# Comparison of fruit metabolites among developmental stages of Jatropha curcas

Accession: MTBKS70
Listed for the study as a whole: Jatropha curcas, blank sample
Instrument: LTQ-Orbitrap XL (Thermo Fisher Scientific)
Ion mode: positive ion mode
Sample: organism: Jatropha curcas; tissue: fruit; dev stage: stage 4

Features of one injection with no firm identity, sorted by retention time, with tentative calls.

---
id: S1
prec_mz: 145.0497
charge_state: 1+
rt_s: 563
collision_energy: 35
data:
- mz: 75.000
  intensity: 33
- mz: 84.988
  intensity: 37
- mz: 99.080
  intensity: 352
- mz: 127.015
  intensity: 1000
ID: Best ion formula, uncertain: C6H9O4+. This scan alone may not settle the call. Much of the strong signal is not assigned to this ion.

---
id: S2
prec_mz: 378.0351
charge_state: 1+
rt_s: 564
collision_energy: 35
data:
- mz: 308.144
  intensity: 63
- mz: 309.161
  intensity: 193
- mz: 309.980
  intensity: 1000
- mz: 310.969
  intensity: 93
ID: Likely inorganic or metal-containing ion. Confidence 0.80.

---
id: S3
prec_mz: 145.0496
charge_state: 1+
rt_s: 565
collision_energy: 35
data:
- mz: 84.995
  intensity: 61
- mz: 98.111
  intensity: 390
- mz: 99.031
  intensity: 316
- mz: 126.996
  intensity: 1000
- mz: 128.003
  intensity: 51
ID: Best ion formula, uncertain: C6H9O4+. This scan alone may not settle the call. Much of the strong signal is not assigned to this ion.

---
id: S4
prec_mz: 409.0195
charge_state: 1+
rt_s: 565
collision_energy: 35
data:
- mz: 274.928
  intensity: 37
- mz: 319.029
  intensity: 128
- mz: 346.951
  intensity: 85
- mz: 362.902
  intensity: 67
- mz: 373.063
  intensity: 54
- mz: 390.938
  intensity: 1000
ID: Likely inorganic or metal-containing ion. This scan alone may not settle the call. Confidence 0.78.

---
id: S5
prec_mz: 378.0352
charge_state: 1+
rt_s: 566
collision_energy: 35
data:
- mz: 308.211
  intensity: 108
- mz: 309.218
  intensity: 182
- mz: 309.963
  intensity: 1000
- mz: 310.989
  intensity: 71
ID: Likely inorganic or metal-containing ion. This scan alone may not settle the call. Confidence 0.78.

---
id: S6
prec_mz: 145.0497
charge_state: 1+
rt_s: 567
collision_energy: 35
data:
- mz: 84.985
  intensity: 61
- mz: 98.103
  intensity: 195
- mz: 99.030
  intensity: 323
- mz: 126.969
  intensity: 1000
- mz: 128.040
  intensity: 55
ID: Best ion formula, uncertain: C6H9O4+. This scan alone may not settle the call. Much of the strong signal is not assigned to this ion.

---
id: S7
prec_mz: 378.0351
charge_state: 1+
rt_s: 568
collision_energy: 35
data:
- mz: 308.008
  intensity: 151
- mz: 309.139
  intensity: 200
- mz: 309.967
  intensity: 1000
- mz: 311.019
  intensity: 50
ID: Likely inorganic or metal-containing ion. This scan alone may not settle the call. Confidence 0.78.

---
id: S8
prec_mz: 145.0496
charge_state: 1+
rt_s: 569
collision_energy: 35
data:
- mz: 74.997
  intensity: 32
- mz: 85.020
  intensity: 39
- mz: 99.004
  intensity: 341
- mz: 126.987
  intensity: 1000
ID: Best ion formula, uncertain: C6H9O4+. Much of the strong signal is not assigned to this ion.
